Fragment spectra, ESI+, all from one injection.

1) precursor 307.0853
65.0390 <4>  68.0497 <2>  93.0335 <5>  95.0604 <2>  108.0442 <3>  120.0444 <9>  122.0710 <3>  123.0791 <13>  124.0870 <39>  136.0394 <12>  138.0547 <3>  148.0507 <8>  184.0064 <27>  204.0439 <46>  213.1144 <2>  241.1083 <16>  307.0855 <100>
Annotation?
Likely Cc1cc(C)nc(NS(=O)(=O)c2ccc(NC=O)cc2)n1 (C13H14N4O3S, [M+H]+). (p = 0.73). It comes off at 2.4 min.
Chance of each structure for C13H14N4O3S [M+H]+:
Cc1cc(C)nc(NS(=O)(=O)c2ccc(NC=O)cc2)n1 (0.73)
none of these (0.27)
Peaks:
65.0390: C5H5+
68.0497: C4H6N+
93.0335: C6H5O+
108.0442: C6H6NO+ (C7H9N3O2S lost)
120.0444: C7H6NO+ (C6H9N3O2S lost)
122.0710: C6H8N3+ (C7H7NO3S lost)
123.0791: C6H9N3+•
124.0870: C6H10N3+ (C7H5NO3S lost)
136.0394: C7H6NO2+ (C6H9N3OS lost)
138.0547: C7H8NO2+ (C6H7N3OS lost)
148.0507: C7H6N3O+ (C6H9NO2S lost)
184.0064: C7H6NO3S+ (C6H9N3 lost)
204.0439: C6H10N3O3S+ (C7H5N lost)
213.1144: C12H13N4+ (CH2O3S lost)
241.1083: C13H13N4O+ (H2O2S lost)
307.0855: precursor

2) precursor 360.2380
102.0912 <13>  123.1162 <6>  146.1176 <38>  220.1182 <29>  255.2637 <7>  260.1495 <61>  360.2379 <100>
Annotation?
Ion C18H34NO6+, likely [M+H]+ of C18H33NO6; structure open. This scan alone may not settle the call. (p = 0.92). It comes off at 2.4 min.
Chance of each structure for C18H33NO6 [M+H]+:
COC(=O)CCC(=O)OCCOCCN1C(C)(C)CC(O)CC1(C)C (in silico) (0.11)
COC(=O)CCC(=O)OC1CC(C)(C)N(OCC(C)(C)O)C(C)(C)C1 (0.06)
none of these (0.83)
Peaks:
102.0912: C5H12NO+
123.1162: C9H15+
146.1176: C7H16NO2+
220.1182: C9H18NO5+ (C9H16O lost)
260.1495: C12H22NO5+ (C6H12O lost)
360.2379: precursor

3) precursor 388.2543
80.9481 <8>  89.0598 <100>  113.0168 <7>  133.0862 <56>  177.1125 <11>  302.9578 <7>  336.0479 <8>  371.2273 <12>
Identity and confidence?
Likely Octaethylene glycol, OCCOCCOCCOCCOCCOCCOCCOCCO (C16H34O9, [M+NH4]+). (p = 0.89). It comes off at 2.5 min.
Chance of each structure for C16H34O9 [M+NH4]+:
Octaethylene glycol, OCCOCCOCCOCCOCCOCCOCCOCCO (0.89)
none of these (0.11)
Peaks:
89.0598: C4H9O2+
133.0862: C6H13O3+
177.1125: C8H17O4+
371.2273: C16H35O9+ (NH3 lost)

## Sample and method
Mass spectrometer: Q Exactive
Study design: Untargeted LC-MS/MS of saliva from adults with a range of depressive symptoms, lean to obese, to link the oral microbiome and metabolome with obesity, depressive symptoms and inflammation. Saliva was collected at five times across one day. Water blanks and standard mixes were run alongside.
Run type: blank
Study: SEED - Saliva Dataset
